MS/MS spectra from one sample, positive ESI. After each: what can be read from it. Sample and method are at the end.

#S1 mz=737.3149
155.0267 : 27 = C6H7N2OS+, 169.0789 : 11 = C8H13N2S+, 187.0895 : 38 = C8H15N2OS+, 213.0688 : 36, 266.1321 : 16, 284.1427 : 100, 285.1451 : 17, 312.1369 : 48, 313.1403 : 9, 426.1845 : 26
Interpretation: Tentatively Hydroxy Ritonavir, CC(C)C(NC(=O)N(C)Cc1csc(C(C)(C)O)n1)C(=O)NC(Cc1ccccc1)CC(O)C(Cc1ccccc1)NC(=O)OCc1cncs1 (C37H48N6O6S2, [M+H]+). Class: Carboxylic acids and derivatives. Eluted at 5.3 min.
Chance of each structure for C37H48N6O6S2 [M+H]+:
Hydroxy Ritonavir, CC(C)C(NC(=O)N(C)Cc1csc(C(C)(C)O)n1)C(=O)NC(Cc1ccccc1)CC(O)C(Cc1ccccc1)NC(=O)OCc1cncs1, p=0.67
not listed, p=0.33

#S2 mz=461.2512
143.0851 : 5 = C11H11+, 157.0980 : 2, 309.1454 : 4, 327.1568 : 81 = C18H24NaO4+, 328.1596 : 13, 329.1613 : 2, 399.2495 : 3, 429.2238 : 14 = C23H34NaO6+ loss of CH4O, 430.2262 : 6, 461.2503 : 100 = precursor
Interpretation: Best ion formula, uncertain: C24H38NaO7+. Eluted at 5.2 min.
Chance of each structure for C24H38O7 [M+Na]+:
CCCC(C)C(=O)OC1CC(O)C=C2C=CC(C)C(CCC(O)CC(O)CC(=O)O)C21, p=0.19
CCC(C)C(=O)OC1CC(OC)C=C2C=CC(C)C(CCC(O)CC(O)CC(=O)O)C21, p=0.07
CCC(C)C(=O)OC1CC(O)C=C2C=CC(C)C(CCC(O)CC(CC(=O)O)OC)C21, p=0.03
CCC(C)(C)C(=O)OC1CC(O)C=C2C=CC(C)C(CCC(O)CC(O)CC(=O)O)C21, p=0.03
not listed, p=0.68

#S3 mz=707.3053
140.0516 : 46 = C7H10NS+, 171.0951 : 42 = C8H15N2S+, 183.0600 : 23, 197.0734 : 64 = C9H13N2OS+, 250.1595 : 15, 268.1467 : 100 = C13H22N3OS+, 296.1411 : 39, 396.1934 : 22, 414.2003 : 33, 426.1815 : 15
Interpretation: C36H47N6O5S2+; most likely C36H46N6O5S2 as [M+H]+. No structure assigned. Class: Carboxylic acids and derivatives. Eluted at 5.7 min.
Chance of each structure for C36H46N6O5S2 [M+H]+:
CC(C)c1nc(CNC(=O)NC(C(=O)NC(Cc2ccccc2)CC(O)C(Cc2ccccc2)NC(=O)OCc2cncs2)C(C)C)cs1, p=0.26
CC(C)c1nc(CN(C)C(=O)NC(C(=O)NC(Cc2ccccc2)CC(O)C(Cc2ccccc2)NC(=O)Oc2cncs2)C(C)C)cs1 (in silico), p=0.04
CC(C)c1nc(CNC(=O)NC(C(=O)NC(Cc2ccccc2)C(O)CC(Cc2ccccc2)NC(=O)OCc2cncs2)C(C)C)cs1 (in silico), p=0.03
not listed, p=0.67

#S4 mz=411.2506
103.0566 : 5, 119.0845 : 43 = C9H11+, 135.0798 : 8 = C9H11O+, 411.2500 : 100 = precursor
Interpretation: Best ion formula, uncertain: C24H36NaO4+. Eluted at 5.7 min.

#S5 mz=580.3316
140.0521 : 46 = C7H10NS+, 171.0949 : 46 = C8H15N2S+, 197.0738 : 100 = C9H13N2OS+, 198.0773 : 13, 250.1592 : 37 = C18H20N+, 268.1478 : 97, 269.1501 : 21, 285.1953 : 32 = C18H25N2O+, 296.1410 : 30, 410.2428 : 18 = C24H32N3O3+
Interpretation: Tentatively CC(C)c1nc(CN(C)C(=O)NC(C(=O)NC(Cc2ccccc2)CC(O)C(N)Cc2ccccc2)C(C)C)cs1 or a related isomer (C32H45N5O3S, [M+H]+). Eluted at 6.0 min.
Chance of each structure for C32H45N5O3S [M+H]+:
CC(C)c1nc(CN(C)C(=O)NC(C(=O)NC(Cc2ccccc2)CC(O)C(N)Cc2ccccc2)C(C)C)cs1, p=0.46
not listed, p=0.54

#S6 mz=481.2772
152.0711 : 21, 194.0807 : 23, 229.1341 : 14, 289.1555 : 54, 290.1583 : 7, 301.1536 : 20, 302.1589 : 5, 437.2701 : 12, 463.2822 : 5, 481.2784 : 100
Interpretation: The ion is C24H42NaO8+. Another ion of the same compound would help confirm this. Much of the strong signal is not assigned to this ion. Eluted at 5.5 min.

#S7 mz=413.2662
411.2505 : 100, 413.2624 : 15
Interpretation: The ion is C24H38NaO4+. A better scan would help confirm this. Eluted at 5.7 min.

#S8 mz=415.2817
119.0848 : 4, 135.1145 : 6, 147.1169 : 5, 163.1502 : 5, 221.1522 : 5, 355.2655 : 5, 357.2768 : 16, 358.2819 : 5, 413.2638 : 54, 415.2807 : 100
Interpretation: The ion is C24H40NaO4+. Eluted at 5.9 min.

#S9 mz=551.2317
98.0051 : 100 = C4H4NS+, 143.0805 : 57 = C6H11N2O2+, 146.0950 : 33 = C10H12N+, 250.1573 : 30, 347.1615 : 29, 348.1467 : 26, 392.2348 : 28 = C26H32O3+•, 489.2333 : 55, 490.2325 : 27 = C28H32N3O5+ loss of CH3NS, 507.2431 : 20 = C28H35N4O3S+ loss of CO2
Interpretation: Tentatively CC(C)C1NC(=O)N(C(Cc2ccccc2)CC(O)C(Cc2ccccc2)NC(=O)OCc2cncs2)C1=O (C29H34N4O5S, [M+H]+). Eluted at 5.4 min.
Chance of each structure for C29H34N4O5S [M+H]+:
CC(C)C1NC(=O)N(C(Cc2ccccc2)CC(O)C(Cc2ccccc2)NC(=O)OCc2cncs2)C1=O, p=0.67
CC(C)C1NC(=O)N(C(Cc2ccccc2)CC(O)C(Cc2ccccc2)N(Cc2cncs2)C(=O)O)C1=O, p=0.05
not listed, p=0.28

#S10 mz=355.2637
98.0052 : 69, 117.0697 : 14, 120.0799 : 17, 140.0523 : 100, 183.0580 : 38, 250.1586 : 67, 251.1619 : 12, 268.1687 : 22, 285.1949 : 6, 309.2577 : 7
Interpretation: Low-mass fragments fit 120.0799 C8H10N+, 117.0697 C9H9+. Commonly read as 120.0799 (phenylalanine immonium), though other structures fit. Eluted at 5.6 min.

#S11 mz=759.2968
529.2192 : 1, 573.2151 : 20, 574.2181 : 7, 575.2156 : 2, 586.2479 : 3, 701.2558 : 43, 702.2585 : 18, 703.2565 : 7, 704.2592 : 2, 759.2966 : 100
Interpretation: Best ion formula, uncertain: C37H48N6NaO6S2+. Class: Carboxylic acids and derivatives. Eluted at 5.3 min.

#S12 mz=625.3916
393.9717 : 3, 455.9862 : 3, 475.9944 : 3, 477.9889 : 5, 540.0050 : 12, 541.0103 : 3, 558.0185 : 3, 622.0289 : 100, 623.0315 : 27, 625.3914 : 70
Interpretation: Best ion formula, uncertain: C34H57O10+. This spectrum alone may not be enough to confirm it. Much of the strong signal is not assigned to this ion. Eluted at 6.1 min.

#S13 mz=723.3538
140.0513 : 21 = C7H10NS+, 171.0948 : 58 = C8H15N2S+, 197.0744 : 91, 268.1473 : 100 = C13H22N3OS+, 269.1503 : 23, 296.1420 : 81, 297.1439 : 20, 410.2091 : 21, 720.4276 : 20, 720.9277 : 17
Interpretation: Best ion formula, uncertain: C37H51N6O7S+. Another ion of the same compound would help confirm this. Eluted at 5.8 min.

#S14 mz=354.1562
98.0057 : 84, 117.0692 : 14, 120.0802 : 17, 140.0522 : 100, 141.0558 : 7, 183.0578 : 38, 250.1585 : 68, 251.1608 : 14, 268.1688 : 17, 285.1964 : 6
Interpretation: Low-mass fragments fit 120.0802 C8H10N+, 117.0692 C9H9+. Commonly read as 120.0802 (phenylalanine immonium), though other structures fit. Eluted at 5.6 min.

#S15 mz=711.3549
140.0527 : 31 = C7H10NS+, 171.0945 : 61 = C8H15N2S+, 172.0965 : 11, 197.0744 : 69 = C9H13N2OS+, 266.1287 : 8 = C16H16N3O+, 268.1483 : 100 = C9H22N3O6+, 269.1492 : 16, 296.1421 : 32, 311.1743 : 17, 416.2191 : 24
Interpretation: C36H51N6O7S+; most likely C36H50N6O7S as [M+H]+. No structure assigned. Class: Carboxylic acids and derivatives. Eluted at 5.4 min.

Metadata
Organism: Homo sapiens
MS platform: maXis
Preparation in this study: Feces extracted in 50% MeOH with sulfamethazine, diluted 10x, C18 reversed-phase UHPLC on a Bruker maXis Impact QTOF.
Sample metadata: extract: 50% methanol; material: feces; treatment: with buffer; method: C18 RP-UHPLC, Bruker maXis Impact; clinical group: HIV infection with opioid and methamphetamine addiction
Data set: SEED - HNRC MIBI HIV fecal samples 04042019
Keywords: CMI, SEED, HIV, fecal, Human
Repository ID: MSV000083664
